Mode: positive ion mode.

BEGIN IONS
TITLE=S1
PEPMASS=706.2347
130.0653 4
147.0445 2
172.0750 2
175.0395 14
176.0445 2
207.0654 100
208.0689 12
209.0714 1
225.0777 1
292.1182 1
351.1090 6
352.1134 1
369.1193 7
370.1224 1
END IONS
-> Best ion formula, uncertain: C33H40NO16+. Eluted at 4.5 min.
Peak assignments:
  369.1193 C17H21O9+
  351.1090 C17H19O8+
  207.0654 C11H11O4+
  175.0395 C10H7O3+
  130.0653 C9H8N+

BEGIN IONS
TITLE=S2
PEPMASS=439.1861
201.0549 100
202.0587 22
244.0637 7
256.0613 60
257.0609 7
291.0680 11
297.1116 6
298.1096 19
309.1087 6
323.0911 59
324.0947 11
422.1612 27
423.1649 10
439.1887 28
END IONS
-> Ion C24H27N2O6+, likely [M+H]+ of C24H26N2O6; structure open. Eluted at 3.7 min.
Peak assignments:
  439.1887 C24H27N2O6+ (precursor)
  422.1612 C24H24NO6+ loss of NH3
  323.0911 C19H15O5+ loss of C5H12N2O
  309.1087 C14H17N2O6+ loss of C10H10
  298.1096 C17H16NO4+ loss of C7H11NO2
  297.1116 C18H17O4+ loss of C6H10N2O2
  256.0613 C14H10NO4+ loss of C10H17NO2
  201.0549 C12H9O3+

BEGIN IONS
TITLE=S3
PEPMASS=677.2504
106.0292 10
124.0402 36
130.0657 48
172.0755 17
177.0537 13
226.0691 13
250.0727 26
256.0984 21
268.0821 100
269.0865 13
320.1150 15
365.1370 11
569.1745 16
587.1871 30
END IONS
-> Fragments with one fitting formula: 130.0657 C9H8N+, 124.0402 C6H6NO2+. Often a marker: 130.0657 (indole methylene); isomers are possible. Eluted at 4.4 min.

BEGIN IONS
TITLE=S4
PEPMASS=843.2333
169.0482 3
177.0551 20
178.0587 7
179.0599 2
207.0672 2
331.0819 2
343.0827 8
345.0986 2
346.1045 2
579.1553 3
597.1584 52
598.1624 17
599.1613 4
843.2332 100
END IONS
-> [M+Na]+ of C38H44O20; a weak lead is COc1cc(C=CC(=O)OCC2OC(COC(C)=O)(OC3OC(COC(C)=O)C(O)C(O)C3OC(C)=O)C(OC(=O)C=Cc3ccc(O)c(OC)c3)C2O)ccc1O or something close to it. Eluted at 5.2 min.
Peak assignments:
  843.2332 C38H44NaO20+ (precursor)
  597.1584 C28H30NaO13+
  345.0986 C18H17O7+
  343.0827 C18H15O7+
  331.0819 C17H15O7+
  177.0551 C10H9O3+
  169.0482 C6H10NaO4+
Chance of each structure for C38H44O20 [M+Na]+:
  COc1cc(C=CC(=O)OCC2OC(COC(C)=O)(OC3OC(COC(C)=O)C(O)C(O)C3OC(C)=O)C(OC(=O)C=Cc3ccc(O)c(OC)c3)C2O)ccc1O, p=0.08
  COc1cc(C=CC(=O)OCC2OC(CO)(OC3OC(COC(C)=O)C(O)C(O)C3OC(C)=O)C(OC(=O)C=Cc3ccc(O)c(OC)c3)C2OC(C)=O)ccc1O (in silico), p=0.06
  COc1cc(C=CC(=O)OCC2OC(CO)(OC3OC(COC(C)=O)C(O)C(OC(C)=O)C3O)C(OC(=O)C=Cc3ccc(O)c(OC)c3)C2OC(C)=O)ccc1O (in silico), p=0.03
  other, p=0.83

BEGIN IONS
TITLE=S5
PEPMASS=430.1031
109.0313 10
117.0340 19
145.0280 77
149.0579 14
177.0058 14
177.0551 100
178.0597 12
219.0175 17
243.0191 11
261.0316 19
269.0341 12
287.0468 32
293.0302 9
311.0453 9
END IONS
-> Unknown. Eluted at 5.2 min.

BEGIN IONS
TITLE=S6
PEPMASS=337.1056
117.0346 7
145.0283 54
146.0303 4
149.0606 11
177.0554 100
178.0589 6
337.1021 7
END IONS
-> Likely p-Hydroxyphenethyl trans-ferulate, COc1cc(C=CC(=O)OCCc2ccc(O)cc2)ccc1O or a close isomer (C18H18O5, [M+Na]+). Eluted at 3.8 min.
Peak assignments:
  337.1021 C18H18NaO5+ (precursor)
  177.0554 C10H9O3+ loss of C8H9NaO2
  149.0606 C9H9O2+ loss of C9H9NaO3
  145.0283 C9H5O2+ loss of C9H13NaO3
  117.0346 C8H5O+
Chance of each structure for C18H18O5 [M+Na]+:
  p-Hydroxyphenethyl trans-ferulate, COc1cc(C=CC(=O)OCCc2ccc(O)cc2)ccc1O, p=0.11
  other, p=0.89

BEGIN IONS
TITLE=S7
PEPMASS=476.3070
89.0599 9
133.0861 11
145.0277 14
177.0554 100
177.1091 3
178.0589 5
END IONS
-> Tentatively decaethylene glycol, OCCOCCOCCOCCOCCOCCOCCOCCOCCOCCO (C20H42O11, [M+NH4]+). Eluted at 3.6 min.
Peak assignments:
  177.0554 C10H9O3+
  133.0861 C6H13O3+
  89.0599 C4H9O2+
Chance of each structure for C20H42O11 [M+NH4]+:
  decaethylene glycol, OCCOCCOCCOCCOCCOCCOCCOCCOCCOCCO, p=0.68
  other, p=0.32

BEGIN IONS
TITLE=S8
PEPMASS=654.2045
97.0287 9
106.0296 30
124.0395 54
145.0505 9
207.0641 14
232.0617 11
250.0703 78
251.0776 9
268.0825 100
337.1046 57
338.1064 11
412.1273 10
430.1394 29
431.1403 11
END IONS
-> Candidate ion formulas, none certain: C27H37NNaO16+ 0.11. Fragments with one fitting formula: 97.0287 C5H5O2+. Eluted at 3.8 min.

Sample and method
Source given for the study: food metagenome
Instrument: maXis
This injection: material: Corn_raw; food category: food_source_plant; method: C18 reverse phase UHPLC, ESI positive, Bruker maXis impact HD; extract: ethanol-water (19:1); setting: solid material, frozen
Project: GFOP - Food - Beverage - Data set 1
Tags: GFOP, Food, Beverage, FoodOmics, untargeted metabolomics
